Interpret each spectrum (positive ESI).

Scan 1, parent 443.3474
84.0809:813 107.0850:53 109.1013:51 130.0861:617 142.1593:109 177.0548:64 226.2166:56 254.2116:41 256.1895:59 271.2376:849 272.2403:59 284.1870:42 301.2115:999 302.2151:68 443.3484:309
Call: C24H47N2O5+; most likely C24H46N2O5 as [M+H]+. No structure assigned. Class: Carboxylic acids and derivatives. RT = 4.1 min.
Peaks: 443.3484: precursor; 301.2115: C15H29N2O4+; 271.2376: C15H31N2O2+; 256.1895: C14H26NO3+; 254.2116: C15H28NO2+; 226.2166: C14H28NO+; 177.0548: C10H9O3+; 142.1593: C9H20N+; 130.0861: C6H12NO2+; 109.1013: C8H13+; 107.0850: C8H11+; 84.0809: C5H10N+

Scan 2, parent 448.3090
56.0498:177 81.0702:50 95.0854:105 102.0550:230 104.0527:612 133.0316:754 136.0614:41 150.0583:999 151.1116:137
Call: Formula candidates: C23H46NO5S+ 0.67. The first would be C23H45NO5S as [M+H]+. If C23H46NO5S+: fragment formulas: 151.1116 C10H15O+, 150.0583 C5H12NO2S+, 133.0316 C5H9O2S+, 104.0527 C4H10NS+, 102.0550 C4H8NO2+, 95.0854 C7H11+, 81.0702 C6H9+, 56.0498 C3H6N+. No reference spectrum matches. RT = 4.2 min

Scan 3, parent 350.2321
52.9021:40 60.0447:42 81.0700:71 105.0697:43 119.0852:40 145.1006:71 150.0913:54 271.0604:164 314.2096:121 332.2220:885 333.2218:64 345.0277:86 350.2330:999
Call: C20H32NO4+; most likely C20H31NO4 as [M+H]+. No structure assigned. RT = 4.2 min.
Peaks: 350.2330: precursor; 332.2220: C20H30NO3+ loss of H2O; 150.0913: C9H12NO+; 145.1006: C11H13+; 119.0852: C9H11+; 105.0697: C8H9+; 81.0700: C6H9+; 60.0447: C2H6NO+

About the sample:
Source: Mus musculus
Instrument: Q Exactive
Time: pre sleep deprivation
Latitude and longitude as deposited: 42.06 N, 87.67 W
Method: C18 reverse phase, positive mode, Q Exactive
Extract: methanol-water (1:1)
Strain: C57BL/6N
Material: stool
Sleep: ad libitum
Treatment: MV
Study: ONR Primary - Stool
